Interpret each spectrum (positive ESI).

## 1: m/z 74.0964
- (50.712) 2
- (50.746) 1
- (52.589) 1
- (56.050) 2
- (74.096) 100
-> The ion is C4H12N+. This scan alone may not settle the call. tR 8.9 min. CE 35.

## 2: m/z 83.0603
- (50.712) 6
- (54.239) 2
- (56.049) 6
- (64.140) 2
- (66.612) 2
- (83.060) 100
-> The ion is C4H7N2+. This scan alone may not settle the call. tR 8.9 min. CE 35.

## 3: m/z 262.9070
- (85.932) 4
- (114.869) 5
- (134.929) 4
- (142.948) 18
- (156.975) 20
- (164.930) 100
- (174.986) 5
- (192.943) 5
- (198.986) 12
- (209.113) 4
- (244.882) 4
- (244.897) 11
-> Reads as inorganic or metal-containing ion. tR 8.9 min. CE 35.

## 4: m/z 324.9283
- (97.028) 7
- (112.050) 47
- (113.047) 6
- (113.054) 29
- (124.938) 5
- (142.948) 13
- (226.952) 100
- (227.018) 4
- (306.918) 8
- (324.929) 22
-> Reads as inorganic or metal-containing ion. This scan alone may not settle the call. tR 9.0 min. CE 35.

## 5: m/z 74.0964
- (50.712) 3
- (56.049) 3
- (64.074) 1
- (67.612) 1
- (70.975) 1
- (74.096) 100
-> The ion is C4H12N+. May be an in-source fragment. tR 9.0 min. CE 35.

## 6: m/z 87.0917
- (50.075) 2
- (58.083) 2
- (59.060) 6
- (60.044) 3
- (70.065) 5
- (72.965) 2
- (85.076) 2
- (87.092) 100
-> Likely formula C4H10N2 ([M+H]+, ion C4H11N2+). tR 9.0 min. CE 35.
Structure candidates for C4H10N2 [M+H]+, most likely first: Piperazine, C1CNCCN1: 0.40; 2-methylazetidin-2-amine, CC1(N)CCN1: 0.05; pyrrolidin-3-amine, NC1CCNC1: 0.04; none of these: 0.51
Peaks: 59.060: C2H7N2+ (loss of C2H4); 70.065: C4H8N+ (loss of NH3); 87.092: precursor

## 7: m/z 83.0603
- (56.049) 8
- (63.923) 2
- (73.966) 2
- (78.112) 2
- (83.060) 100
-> Likely formula C4H6N2 ([M+H]+, ion C4H7N2+). tR 9.0 min. CE 35.
Structure candidates for C4H6N2 [M+H]+, most likely first: Fomepizole, Cc1cn[nH]c1: 0.41; 1-Methylimidazole, Cn1ccnc1: 0.14; 4-methylimidazole, Cc1cnc[nH]1: 0.04; none of these: 0.41
Peaks: 56.049: C3H6N+ (loss of HCN); 83.060: precursor

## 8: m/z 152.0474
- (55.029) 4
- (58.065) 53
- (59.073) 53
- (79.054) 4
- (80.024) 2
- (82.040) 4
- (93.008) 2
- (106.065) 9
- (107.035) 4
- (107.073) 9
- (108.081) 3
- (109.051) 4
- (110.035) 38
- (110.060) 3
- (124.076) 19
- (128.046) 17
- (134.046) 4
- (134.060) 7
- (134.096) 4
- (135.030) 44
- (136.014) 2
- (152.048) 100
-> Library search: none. Formula: undetermined. By mass alone: 110.035 C4H4N3O+, 82.040 C3H4N3+, 79.054 C6H7+, 58.065 C3H8N+, 55.029 C2H3N2+. The spectrum may be mixed. tR 9.0 min. CE 35.

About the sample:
Species: Homo sapiens
Mass spectrometer: Thermo Orbitrap Fusion Lumos Tribrid
Material: pre-infusion CD19 CAR-T cells
Method: HILIC positive mode
Clinical group: leukemia
Sample: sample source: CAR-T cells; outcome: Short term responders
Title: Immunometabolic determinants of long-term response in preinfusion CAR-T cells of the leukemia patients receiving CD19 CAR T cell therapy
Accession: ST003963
